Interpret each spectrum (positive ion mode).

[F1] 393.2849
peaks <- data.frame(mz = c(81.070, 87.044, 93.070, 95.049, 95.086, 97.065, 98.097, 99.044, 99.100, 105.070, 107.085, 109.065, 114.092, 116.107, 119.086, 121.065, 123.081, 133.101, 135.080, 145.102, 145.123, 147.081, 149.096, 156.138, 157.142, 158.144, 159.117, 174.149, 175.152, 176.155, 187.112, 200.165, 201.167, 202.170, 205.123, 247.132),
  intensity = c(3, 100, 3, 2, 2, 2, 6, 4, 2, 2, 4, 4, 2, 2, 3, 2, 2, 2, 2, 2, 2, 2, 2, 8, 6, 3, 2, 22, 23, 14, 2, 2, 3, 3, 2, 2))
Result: Low-mass fragments fit 174.149 C9H20NO2+, 156.138 C9H18NO+, 98.097 C6H12N+, 87.044 C4H7O2+. Elutes at 7.4 min.

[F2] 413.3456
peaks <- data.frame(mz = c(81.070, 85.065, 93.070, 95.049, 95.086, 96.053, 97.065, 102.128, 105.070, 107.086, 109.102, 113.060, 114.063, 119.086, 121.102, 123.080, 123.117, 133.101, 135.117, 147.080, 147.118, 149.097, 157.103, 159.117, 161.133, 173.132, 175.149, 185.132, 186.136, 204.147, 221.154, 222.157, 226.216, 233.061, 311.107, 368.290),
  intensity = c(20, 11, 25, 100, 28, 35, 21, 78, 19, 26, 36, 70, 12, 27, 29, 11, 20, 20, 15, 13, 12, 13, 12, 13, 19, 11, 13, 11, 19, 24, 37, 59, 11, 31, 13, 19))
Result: Tentative composition C24H46NO4+. What was isolated is the M+1 isotope of that ion. (p = 0.89). Elutes at 11.0 min.

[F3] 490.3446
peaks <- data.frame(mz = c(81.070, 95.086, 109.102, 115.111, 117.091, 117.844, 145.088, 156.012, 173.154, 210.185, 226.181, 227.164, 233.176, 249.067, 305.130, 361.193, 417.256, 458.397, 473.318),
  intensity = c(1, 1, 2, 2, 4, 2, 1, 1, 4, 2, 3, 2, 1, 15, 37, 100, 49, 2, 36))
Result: Tentative composition C29H49NO3P+. Likely class: Benzene and substituted derivatives. (p = 0.78). Elutes at 12.0 min.
Candidates for C29H45O3P [M+NH4]+, with the chance of each: bis(2,4-ditert-butylphenyl) methyl phosphite, COP(Oc1ccc(C(C)(C)C)cc1C(C)(C)C)Oc1ccc(C(C)(C)C)cc1C(C)(C)C 0.30 | CC(C)(C)c1ccc(OP(C)(=O)Oc2ccc(C(C)(C)C)cc2C(C)(C)C)c(C(C)(C)C)c1 0.11 | something else 0.59
Fragment ions: 473.318: C29H46O3P+ (loss of NH3) | 417.256: C25H38O3P+ (loss of C4H11N) | 361.193: C21H30O3P+ | 305.130: C17H22O3P+ | 249.067: C13H14O3P+

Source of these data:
Source given for the study: environmental samples
MS platform: Q Exactive
Study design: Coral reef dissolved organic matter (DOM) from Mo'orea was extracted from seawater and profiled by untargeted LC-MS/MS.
Setting: coral reef, Mo'orea
Method: Q Exactive LC-MS/MS, PPL extract
Material: seawater DOM (PPL extract)
Data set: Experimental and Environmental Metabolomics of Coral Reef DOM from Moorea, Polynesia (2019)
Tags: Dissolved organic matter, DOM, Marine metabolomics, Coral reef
